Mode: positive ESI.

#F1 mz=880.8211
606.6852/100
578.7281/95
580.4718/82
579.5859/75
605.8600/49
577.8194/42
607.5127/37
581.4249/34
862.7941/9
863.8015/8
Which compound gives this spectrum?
Tentative composition C55H108NO6+. The selected precursor is its M+2 isotope peak. Retention 1710 s.

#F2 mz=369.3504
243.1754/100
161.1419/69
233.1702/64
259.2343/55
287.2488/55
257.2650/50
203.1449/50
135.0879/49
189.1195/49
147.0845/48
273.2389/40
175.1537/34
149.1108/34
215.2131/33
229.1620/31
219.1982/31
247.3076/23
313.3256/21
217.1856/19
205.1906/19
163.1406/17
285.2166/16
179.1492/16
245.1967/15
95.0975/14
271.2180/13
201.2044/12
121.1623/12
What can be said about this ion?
Tentative composition C27H45+. This scan alone may not settle the call. Much of the strong signal is not assigned to this ion. Retention 1710 s.

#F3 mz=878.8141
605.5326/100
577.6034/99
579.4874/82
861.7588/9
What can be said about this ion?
Tentative composition C55H108NO6+. This scan alone may not settle the call. Retention 1712 s.

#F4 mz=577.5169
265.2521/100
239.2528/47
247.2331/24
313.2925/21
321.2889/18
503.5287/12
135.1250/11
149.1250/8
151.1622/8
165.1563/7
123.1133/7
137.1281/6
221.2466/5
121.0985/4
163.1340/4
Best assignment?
Tentative composition C37H69O4+. Retention 1713 s.

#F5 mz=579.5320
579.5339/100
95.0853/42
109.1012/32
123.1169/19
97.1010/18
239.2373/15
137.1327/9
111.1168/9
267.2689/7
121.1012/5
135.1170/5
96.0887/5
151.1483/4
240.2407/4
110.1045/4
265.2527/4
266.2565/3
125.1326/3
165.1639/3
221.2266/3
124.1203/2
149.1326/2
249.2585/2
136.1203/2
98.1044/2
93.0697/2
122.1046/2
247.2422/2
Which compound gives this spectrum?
Tentative formulas, best first: C37H71O4+ 0.84. Assuming C37H71O4+: main product ions: 267.2689 C18H35O+, 265.2527 C18H33O+, 249.2585 C18H33+, 247.2422 C18H31+, 239.2373 C16H31O+, 221.2266 C16H29+, 165.1639 C12H21+, 151.1483 C11H19+, 149.1326 C11H17+, 137.1327 C10H17+, 135.1170 C10H15+, 125.1326 C9H17+, 123.1169 C9H15+, 121.1012 C9H13+, 111.1168 C8H15+, 109.1012 C8H13+, 97.1010 C7H13+, 95.0853 C7H11+, 93.0697 C7H9+. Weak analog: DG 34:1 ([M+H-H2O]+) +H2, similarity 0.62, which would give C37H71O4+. Retention 1713 s.

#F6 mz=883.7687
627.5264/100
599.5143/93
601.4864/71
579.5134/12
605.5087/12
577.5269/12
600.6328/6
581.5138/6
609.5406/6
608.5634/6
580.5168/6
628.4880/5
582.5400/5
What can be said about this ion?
Composition C55H104NaO6+; not identified further. This scan alone may not settle the call. Retention 1715 s.

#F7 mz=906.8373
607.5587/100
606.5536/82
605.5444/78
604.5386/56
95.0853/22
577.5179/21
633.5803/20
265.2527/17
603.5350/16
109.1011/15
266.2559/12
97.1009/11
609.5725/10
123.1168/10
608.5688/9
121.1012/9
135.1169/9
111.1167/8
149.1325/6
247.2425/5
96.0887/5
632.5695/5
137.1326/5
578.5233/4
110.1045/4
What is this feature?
Tentative composition C57H110NO6+. The selected precursor is its M+2 isotope peak. Retention 1716 s.

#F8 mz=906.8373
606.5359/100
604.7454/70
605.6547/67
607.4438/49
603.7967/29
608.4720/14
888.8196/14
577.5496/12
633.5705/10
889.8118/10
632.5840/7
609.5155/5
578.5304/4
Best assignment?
Composition C57H110NO6+; not identified further. The selected precursor is its M+2 isotope peak. Retention 1717 s.

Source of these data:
Source: Homo sapiens
Run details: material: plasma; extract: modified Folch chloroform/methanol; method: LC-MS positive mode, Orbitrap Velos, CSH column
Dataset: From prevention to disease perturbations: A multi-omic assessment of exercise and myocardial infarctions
